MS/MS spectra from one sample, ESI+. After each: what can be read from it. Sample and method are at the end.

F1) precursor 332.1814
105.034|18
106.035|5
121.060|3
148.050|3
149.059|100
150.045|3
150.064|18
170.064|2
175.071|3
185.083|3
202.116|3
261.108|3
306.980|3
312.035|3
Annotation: Tentative composition C19H26NO4+. A better scan would help confirm this. Elutes at 0.9 min.
Peak assignments: 105.034 C7H5O+; 149.059 C9H9O2+

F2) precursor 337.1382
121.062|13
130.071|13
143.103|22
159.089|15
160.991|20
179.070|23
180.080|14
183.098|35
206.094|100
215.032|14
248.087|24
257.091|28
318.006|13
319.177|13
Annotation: Tentative composition C19H22NaO4+. Another ion of the same compound would help confirm this. Elutes at 1.4 min.

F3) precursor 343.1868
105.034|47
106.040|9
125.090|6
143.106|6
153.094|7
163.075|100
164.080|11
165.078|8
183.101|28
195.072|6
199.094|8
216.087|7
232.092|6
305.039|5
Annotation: Tentative composition C21H27O4+. A better scan would help confirm this. Elutes at 1.5 min.
Peak assignments: 105.034 C7H5O+; 143.106 C8H15O2+; 163.075 C10H11O2+; 183.101 C10H15O3+; 199.094 C10H15O4+

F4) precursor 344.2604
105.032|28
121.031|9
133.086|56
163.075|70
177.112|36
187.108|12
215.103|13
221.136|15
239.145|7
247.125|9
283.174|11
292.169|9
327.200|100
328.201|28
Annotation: Tentative composition C22H34NO2+. A better scan would help confirm this. Elutes at 2.3 min.
Peak assignments: 105.032 C7H5O+; 163.075 C10H11O2+; 215.103 C14H15O2+

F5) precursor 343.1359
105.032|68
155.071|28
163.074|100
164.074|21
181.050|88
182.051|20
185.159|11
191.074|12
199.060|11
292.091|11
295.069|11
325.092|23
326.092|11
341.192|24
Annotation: Tentative composition C17H19N4O4+. A better scan would help confirm this. Elutes at 2.7 min.
Peak assignments: 105.032 C7H5O+; 155.071 C8H11O3+; 163.074 C10H11O2+; 191.074 C5H11N4O4+; 199.060 C10H7N4O+

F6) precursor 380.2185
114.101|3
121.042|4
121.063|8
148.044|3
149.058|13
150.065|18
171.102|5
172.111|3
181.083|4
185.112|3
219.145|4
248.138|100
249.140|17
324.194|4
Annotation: Tentative composition C19H30N3O5+. Elutes at 3.0 min.
Peak assignments: 121.063 C8H9O+; 149.058 C9H9O2+; 150.065 C7H8N3O+; 171.102 C9H15O3+; 248.138 C13H18N3O2+

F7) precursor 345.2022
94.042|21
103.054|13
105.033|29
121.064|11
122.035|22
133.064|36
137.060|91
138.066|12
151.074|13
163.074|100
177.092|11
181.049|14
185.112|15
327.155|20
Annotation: Tentative composition C21H29O4+. A better scan would help confirm this. Elutes at 3.2 min.
Peak assignments: 103.054 C8H7+; 105.033 C7H5O+; 121.064 C8H9O+; 133.064 C9H9O+; 137.060 C8H9O2+; 151.074 C9H11O2+; 163.074 C10H11O2+; 177.092 C11H13O2+; 181.049 C9H9O4+

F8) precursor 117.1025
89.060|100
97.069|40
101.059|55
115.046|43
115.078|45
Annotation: Tentative composition C5H13N2O+. Elutes at 3.4 min.

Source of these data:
Organism: Homo sapiens
Instrument: maXis
This injection: material: skin swab
Project: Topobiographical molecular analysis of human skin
